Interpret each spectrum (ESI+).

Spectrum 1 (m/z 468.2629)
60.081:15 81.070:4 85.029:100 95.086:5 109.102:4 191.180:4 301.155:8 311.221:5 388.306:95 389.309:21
Neutral losses: SO3 to 388.306. Fragments with one fitting formula: 85.029 C4H5O2+, 60.081 C3H10N+. Often a marker: 85.029 (the acylcarnitine marker); isomers are possible. Formula candidates: C21H42NO8S+ (score 0.21, explains 84%). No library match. Retention time: 3.8 min.

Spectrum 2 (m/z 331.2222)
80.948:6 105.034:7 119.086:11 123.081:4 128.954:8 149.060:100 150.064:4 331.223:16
Fragments with one fitting formula: 119.086 C9H11+. Formula candidates: C16H31N2O5+ (score 0.28, explains 67%). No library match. Retention time: 5.7 min.

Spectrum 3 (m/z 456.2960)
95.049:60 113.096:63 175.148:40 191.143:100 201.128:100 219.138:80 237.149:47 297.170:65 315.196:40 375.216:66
[M+NH4]+ of C24H38O7; a weak lead is C=CC1(C)CC(=O)C2(O)C(C)(O1)C(OC(=O)CCC)C(O)C1C(C)(C)CCC(O)C12C or something close to it. Likely class: Prenol lipids. Retention time: 4.8 min.
Peaks: 95.049 C6H7O+; 113.096 C7H13O+; 175.148 C13H19+; 191.143 C13H19O+; 201.128 C14H17O+; 219.138 C14H19O2+; 237.149 C14H21O3+; 297.170 C16H25O5+; 375.216 C22H31O5+ loss of C2H11NO2

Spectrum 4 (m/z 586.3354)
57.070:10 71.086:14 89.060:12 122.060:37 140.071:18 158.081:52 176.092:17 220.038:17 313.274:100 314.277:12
Ion formula probably C26H53NO11P+. Retention time: 5.2 min.
Peaks: 57.070 C4H9+; 71.086 C5H11+; 89.060 C4H9O2+; 122.060 C7H8NO+; 140.071 C7H10NO2+; 158.081 C7H12NO3+; 176.092 C7H14NO4+; 220.038 C7H11NO5P+; 313.274 C19H37O3+

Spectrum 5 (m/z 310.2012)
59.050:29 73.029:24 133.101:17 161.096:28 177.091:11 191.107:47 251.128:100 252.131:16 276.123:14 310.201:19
Neutral losses: C3H9N to 251.128. Formula candidates: C17H28NO4+ (score 0.59, explains 73%). If C17H28NO4+: fragments: 251.128 C14H19O4+, 191.107 C12H15O2+, 177.091 C11H13O2+, 161.096 C11H13O+, 133.101 C10H13+, 73.029 C3H5O2+, 59.050 C3H7O+. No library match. Retention time: 3.1 min.

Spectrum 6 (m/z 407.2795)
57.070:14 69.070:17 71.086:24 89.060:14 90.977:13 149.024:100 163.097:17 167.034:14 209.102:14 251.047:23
Likely formula C24H38O5 ([M+H]+, ion C24H39O5+). Retention time: 6.4 min.
Peaks: 57.070 C4H9+; 69.070 C5H9+; 71.086 C5H11+; 149.024 C8H5O3+; 163.097 C7H15O4+; 167.034 C8H7O4+

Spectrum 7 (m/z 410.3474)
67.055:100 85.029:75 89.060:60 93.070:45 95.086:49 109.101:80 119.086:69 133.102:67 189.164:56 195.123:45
Ion formula probably C21H48NO6+. A better scan would help confirm this. Retention time: 4.5 min.
Peaks: 67.055 C5H7+; 85.029 C4H5O2+; 93.070 C7H9+; 95.086 C7H11+; 109.101 C8H13+; 119.086 C9H11+; 133.102 C10H13+; 189.164 C14H21+; 195.123 C8H19O5+

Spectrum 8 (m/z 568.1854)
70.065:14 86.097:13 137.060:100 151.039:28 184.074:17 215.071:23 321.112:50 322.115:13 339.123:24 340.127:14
Fragments with one fitting formula: 137.060 C8H9O2+, 86.097 C5H12N+, 70.065 C4H8N+. No confident formula. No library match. Retention time: 3.5 min.

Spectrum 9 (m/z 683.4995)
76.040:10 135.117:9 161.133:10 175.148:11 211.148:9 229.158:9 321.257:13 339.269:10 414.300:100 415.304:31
Fragments with one fitting formula: 161.133 C12H17+, 135.117 C10H15+, 76.040 C2H6NO2+. No confident formula. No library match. Retention time: 6.8 min.

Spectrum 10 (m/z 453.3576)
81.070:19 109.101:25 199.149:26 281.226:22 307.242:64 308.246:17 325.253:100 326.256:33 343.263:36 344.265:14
Composition C27H49O5+; not identified further. Much of the strong signal is not assigned to this ion. Retention time: 4.4 min.

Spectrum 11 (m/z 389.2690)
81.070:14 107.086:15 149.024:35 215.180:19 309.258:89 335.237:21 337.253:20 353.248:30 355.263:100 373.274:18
Composition C24H37O4+; not identified further. Retention time: 4.0 min.
Peaks: 81.070 C6H9+; 107.086 C8H11+; 149.024 C8H5O3+; 215.180 C16H23+; 309.258 C23H33+ loss of CH4O4; 335.237 C24H31O+ loss of 3 H2O; 353.248 C24H33O2+ loss of 2 H2O

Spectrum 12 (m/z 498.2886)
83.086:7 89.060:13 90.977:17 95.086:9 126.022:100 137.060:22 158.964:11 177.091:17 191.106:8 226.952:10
Likely formula C26H43NO6S ([M+H]+, ion C26H44NO6S+). Retention time: 4.9 min.
Peaks: 83.086 C6H11+; 95.086 C7H11+; 126.022 C2H8NO3S+; 137.060 C8H9O2+; 177.091 C11H13O2+; 191.106 C12H15O2+

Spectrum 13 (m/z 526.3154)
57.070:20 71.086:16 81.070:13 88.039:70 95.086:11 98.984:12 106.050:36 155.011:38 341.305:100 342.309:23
Tentatively the lipid LPS 18:0 (C24H48NO9P, [M+H]+). Retention time: 5.8 min.
Peaks: 57.070 C4H9+; 71.086 C5H11+; 81.070 C6H9+; 88.039 C3H6NO2+; 95.086 C7H11+; 98.984 H4O4P+; 106.050 C3H8NO3+; 155.011 C3H8O5P+; 341.305 C21H41O3+

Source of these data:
Organism: Homo sapiens
Instrument: Q Exactive
Study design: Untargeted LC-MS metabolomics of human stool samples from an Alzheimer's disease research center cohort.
Run details: material: stool
Dataset: U19 Stanford ADRC Samples
Tags: metabolomics, stool samples
Repository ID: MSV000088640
